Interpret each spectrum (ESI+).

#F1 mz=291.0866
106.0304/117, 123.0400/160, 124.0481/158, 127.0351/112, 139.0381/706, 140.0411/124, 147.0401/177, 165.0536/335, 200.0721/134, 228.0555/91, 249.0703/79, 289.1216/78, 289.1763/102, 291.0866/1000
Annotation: C15H15O6+; most likely C15H14O6 as [M+H]+. No structure assigned. Observed at 122 s.

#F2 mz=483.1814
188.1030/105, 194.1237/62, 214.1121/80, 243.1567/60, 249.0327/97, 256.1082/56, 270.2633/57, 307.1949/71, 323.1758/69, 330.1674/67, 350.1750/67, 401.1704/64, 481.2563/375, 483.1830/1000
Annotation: Ion formula C21H32NaO11+; adduct and structure open. Another ion of the same compound would help confirm this. Observed at 148 s.

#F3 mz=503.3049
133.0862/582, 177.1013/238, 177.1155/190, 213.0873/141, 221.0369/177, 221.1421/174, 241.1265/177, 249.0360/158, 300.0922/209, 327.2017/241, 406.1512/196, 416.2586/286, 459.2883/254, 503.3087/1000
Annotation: Ion formula C22H47O12+; adduct and structure open. This scan alone may not settle the call. Observed at 165 s.

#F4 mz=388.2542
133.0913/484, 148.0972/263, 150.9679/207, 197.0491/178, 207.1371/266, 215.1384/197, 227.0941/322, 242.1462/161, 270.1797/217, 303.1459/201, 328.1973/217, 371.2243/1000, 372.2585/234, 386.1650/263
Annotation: Ion formula C16H38NO9+; adduct and structure open. This scan alone may not settle the call. Observed at 146 s.

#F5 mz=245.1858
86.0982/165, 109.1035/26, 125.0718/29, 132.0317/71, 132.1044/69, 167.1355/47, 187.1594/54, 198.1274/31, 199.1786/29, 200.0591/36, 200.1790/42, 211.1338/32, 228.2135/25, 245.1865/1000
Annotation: C12H25N2O3+; most likely C12H24N2O3 as [M+H]+. No structure assigned. Observed at 125 s.

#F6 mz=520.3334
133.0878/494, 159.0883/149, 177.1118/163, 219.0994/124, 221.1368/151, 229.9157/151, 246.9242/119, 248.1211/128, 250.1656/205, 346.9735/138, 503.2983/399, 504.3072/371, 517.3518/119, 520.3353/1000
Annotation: Tentative composition C22H50NO12+. Observed at 165 s.

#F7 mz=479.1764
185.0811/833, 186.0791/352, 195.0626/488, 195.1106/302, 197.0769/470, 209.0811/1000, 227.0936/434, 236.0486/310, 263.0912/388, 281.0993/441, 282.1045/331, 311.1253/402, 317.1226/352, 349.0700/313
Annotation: C20H31O13+; most likely C20H30O13 as [M+H]+. No structure assigned. Much of the strong signal is not assigned to this ion. Observed at 135 s.

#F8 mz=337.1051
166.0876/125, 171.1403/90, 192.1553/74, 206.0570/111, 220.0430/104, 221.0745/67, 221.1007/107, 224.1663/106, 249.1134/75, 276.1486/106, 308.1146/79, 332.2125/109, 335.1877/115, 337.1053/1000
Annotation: Tentative composition C18H18NaO5+. Another ion of the same compound would help confirm this. Observed at 166 s.

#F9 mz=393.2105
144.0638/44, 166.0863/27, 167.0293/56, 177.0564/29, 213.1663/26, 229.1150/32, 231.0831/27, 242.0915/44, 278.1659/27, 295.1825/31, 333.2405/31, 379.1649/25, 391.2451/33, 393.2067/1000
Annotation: Tentative composition C16H34NaO9+. Another ion of the same compound would help confirm this. Observed at 145 s.

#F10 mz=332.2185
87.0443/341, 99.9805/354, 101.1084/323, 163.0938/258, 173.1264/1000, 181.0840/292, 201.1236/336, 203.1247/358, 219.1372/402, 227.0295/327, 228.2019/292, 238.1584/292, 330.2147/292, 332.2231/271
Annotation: Tentative composition C15H30N3O5+. This scan alone may not settle the call. Observed at 162 s.

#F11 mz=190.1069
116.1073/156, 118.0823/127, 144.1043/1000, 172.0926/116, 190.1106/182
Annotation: Ion formula C8H16NO4+; adduct and structure open. Observed at 122 s.

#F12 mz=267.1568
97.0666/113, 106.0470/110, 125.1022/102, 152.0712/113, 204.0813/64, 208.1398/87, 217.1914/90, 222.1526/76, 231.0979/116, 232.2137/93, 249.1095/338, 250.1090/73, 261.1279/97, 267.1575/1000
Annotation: Tentative composition C15H23O4+. This scan alone may not settle the call. Observed at 153 s.

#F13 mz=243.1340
84.0457/40, 85.0993/41, 86.0929/68, 101.0601/47 (C5H9O2+ (C6H10N2O2 lost)), 102.9258/27, 129.0618/139, 132.1018/339 (C6H14NO2+ (C5H5NO2 lost)), 133.1003/64 (C10H13+ (CH6N2O4 lost)), 197.1292/353 (C10H17N2O2+ (CH2O2 lost)), 207.1423/37, 224.2453/60, 225.1129/85, 243.1344/1000 (C11H19N2O4+ precursor)
Annotation: C11H19N2O4+; most likely C11H18N2O4 as [M+H]+. No structure assigned. Class: Carboxylic acids and derivatives. This scan alone may not settle the call. Confidence 0.90. Observed at 142 s.
Chance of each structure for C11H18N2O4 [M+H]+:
Pyroglutamylleucine, CC(C)CC(NC(=O)C1CCC(=O)N1)C(=O)O, p=42%
PyroglutamylIsoleucine, CCC(C)C(NC(=O)C1CCC(=O)N1)C(=O)O, p=13%
2-[(5-oxopyrrolidine-2-carbonyl)amino]hexanoic acid, CCCCC(NC(=O)C1CCC(=O)N1)C(=O)O, p=9%
none of these, p=36%

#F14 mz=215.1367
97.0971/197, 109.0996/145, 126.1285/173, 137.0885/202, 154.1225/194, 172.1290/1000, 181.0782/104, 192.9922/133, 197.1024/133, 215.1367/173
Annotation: Ion formula C10H19N2O3+; adduct and structure open. This scan alone may not settle the call. Much of the strong signal is not assigned to this ion. Observed at 153 s.

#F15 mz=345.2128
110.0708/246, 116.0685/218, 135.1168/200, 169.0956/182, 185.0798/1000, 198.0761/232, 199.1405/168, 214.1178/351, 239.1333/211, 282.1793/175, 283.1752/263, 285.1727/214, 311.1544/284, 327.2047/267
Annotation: Tentative composition C14H33O9+. Another ion of the same compound would help confirm this. Observed at 130 s.

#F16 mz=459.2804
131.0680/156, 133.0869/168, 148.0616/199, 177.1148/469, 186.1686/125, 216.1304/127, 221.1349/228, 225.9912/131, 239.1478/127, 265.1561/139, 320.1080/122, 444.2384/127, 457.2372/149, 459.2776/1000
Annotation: Tentative composition C20H43O11+. Much of the strong signal is not assigned to this ion. Observed at 160 s.

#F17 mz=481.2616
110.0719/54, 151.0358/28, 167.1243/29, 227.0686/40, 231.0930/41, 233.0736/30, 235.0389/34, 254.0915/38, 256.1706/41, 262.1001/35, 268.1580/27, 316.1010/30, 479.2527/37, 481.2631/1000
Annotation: Ion formula C20H42NaO11+; adduct and structure open. Another ion of the same compound would help confirm this. Observed at 161 s.

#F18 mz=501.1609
137.0572/114 (C6H10NaO2+), 150.0608/151, 215.1423/126 (C15H19O+), 230.0464/149, 249.1127/110 (C14H17O4+), 303.1409/114, 323.0885/137, 325.1148/101 (C12H21O10+ (C8H9NaO3 lost)), 348.1478/96, 369.1150/204 (C15H22NaO9+ (C5H8O4 lost)), 427.1737/89, 454.2414/135, 457.2477/105, 501.1570/1000 (C20H30NaO13+ precursor)
Annotation: Tentative composition C20H30NaO13+. This scan alone may not settle the call. Confidence 0.67. Observed at 130 s.

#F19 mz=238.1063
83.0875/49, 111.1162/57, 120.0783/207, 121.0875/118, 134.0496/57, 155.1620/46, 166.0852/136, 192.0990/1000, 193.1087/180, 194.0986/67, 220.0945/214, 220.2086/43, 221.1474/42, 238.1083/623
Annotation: Ion formula C12H16NO4+; adduct and structure open. This scan alone may not settle the call. Observed at 168 s.

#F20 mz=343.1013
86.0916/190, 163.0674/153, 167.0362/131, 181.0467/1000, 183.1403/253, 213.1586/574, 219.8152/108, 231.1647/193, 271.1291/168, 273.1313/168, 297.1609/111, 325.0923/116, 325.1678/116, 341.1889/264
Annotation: Tentative composition C15H19O9+. This scan alone may not settle the call. Much of the strong signal is not assigned to this ion. Observed at 168 s.

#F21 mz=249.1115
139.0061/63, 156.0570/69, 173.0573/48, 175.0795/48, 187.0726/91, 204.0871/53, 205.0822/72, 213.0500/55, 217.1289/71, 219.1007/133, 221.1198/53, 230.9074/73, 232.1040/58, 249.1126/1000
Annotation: Tentative composition C14H17O4+. Observed at 161 s.

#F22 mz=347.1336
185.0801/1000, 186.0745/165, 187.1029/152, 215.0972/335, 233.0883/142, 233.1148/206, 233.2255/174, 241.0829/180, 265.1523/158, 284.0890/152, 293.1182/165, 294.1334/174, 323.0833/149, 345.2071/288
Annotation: Ion formula C15H23O9+; adduct and structure open. This scan alone may not settle the call. Much of the strong signal is not assigned to this ion. Observed at 131 s.

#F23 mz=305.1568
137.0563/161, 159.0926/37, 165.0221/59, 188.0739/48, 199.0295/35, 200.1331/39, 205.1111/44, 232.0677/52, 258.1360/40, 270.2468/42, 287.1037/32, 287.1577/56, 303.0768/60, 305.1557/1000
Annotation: Ion formula C12H26NaO7+; adduct and structure open. Another ion of the same compound would help confirm this. Observed at 127 s.

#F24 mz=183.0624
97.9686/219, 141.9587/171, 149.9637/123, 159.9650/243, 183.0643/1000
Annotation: Likely inorganic or metal-containing ion. This scan alone may not settle the call. Confidence 0.75. Observed at 161 s.

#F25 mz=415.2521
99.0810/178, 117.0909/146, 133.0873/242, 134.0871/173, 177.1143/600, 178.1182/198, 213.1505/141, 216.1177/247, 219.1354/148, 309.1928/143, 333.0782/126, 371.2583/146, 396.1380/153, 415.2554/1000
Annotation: Ion formula C18H39O10+; adduct and structure open. This scan alone may not settle the call. Observed at 154 s.

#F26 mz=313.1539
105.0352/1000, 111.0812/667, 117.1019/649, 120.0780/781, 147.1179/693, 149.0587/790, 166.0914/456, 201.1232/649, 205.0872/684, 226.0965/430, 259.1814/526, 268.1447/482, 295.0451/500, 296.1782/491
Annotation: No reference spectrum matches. No confident formula. Low-mass fragments fit 147.1179 C11H15+, 117.1019 C5H13N2O+, 111.0812 C7H11O+. Observed at 168 s.

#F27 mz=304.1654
132.0791/214, 144.0792/143, 159.0900/597, 170.0662/176, 171.0635/170, 188.0701/205 (C11H10NO2+ (C5H12N2O lost)), 205.1047/181, 218.1446/241, 243.1274/151, 265.1270/192, 285.1196/238, 287.0250/178, 287.1392/308 (C16H19N2O3+ (NH3 lost)), 304.1656/1000 (C16H22N3O3+ precursor)
Annotation: C16H22N3O3+; most likely C16H21N3O3 as [M+H]+. No structure assigned. Class: Carboxylic acids and derivatives. Confidence 0.86. Observed at 142 s.
Chance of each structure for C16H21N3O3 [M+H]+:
tryptophylvaline, CC(C)C(NC(=O)C(N)Cc1c[nH]c2ccccc12)C(=O)O, p=14%
COC(=O)C(C)(C)NC(=O)C(N)Cc1c[nH]c2ccccc12 (in silico), p=9%
Val-trp, CC(C)C(N)C(=O)NC(Cc1c[nH]c2ccccc12)C(=O)O, p=4%
2-(2-aminopentanoylamino)-3-(1H-indol-3-yl)propanoic acid, CCCC(N)C(=O)NC(Cc1c[nH]c2ccccc12)C(=O)O, p=3%
none of these, p=70%

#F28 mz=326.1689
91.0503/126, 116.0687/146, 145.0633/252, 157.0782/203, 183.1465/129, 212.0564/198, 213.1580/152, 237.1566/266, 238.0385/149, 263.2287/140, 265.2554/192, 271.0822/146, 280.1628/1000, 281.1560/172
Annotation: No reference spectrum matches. Candidate ion formulas, none certain: C15H24N3O5+ (score 0.12, explains 47%). Neutral losses: CH2O2 to 280.1628. Observed at 127 s.

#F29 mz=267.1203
95.0796/100, 109.9637/42, 111.1145/152, 130.0500/94, 136.0724/69, 151.1419/60, 157.1227/108, 175.1117/83 (C12H15O+ (C2H4O4 lost)), 194.0918/92, 199.1611/69, 216.0893/94, 249.1105/1000 (C14H17O4+ (H2O lost)), 249.1583/77, 251.1253/77
Annotation: C14H19O5+; most likely C14H18O5 as [M+H]+. No structure assigned. This scan alone may not settle the call. Confidence 0.74. Observed at 148 s.

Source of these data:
Species: Homo sapiens
Instrument: maXis
Preparation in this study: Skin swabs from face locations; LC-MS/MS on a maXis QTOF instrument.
Material: facial skin swab
Time: day 14, 0 hours after use
Treatment: Colgate facial cleanser
Study: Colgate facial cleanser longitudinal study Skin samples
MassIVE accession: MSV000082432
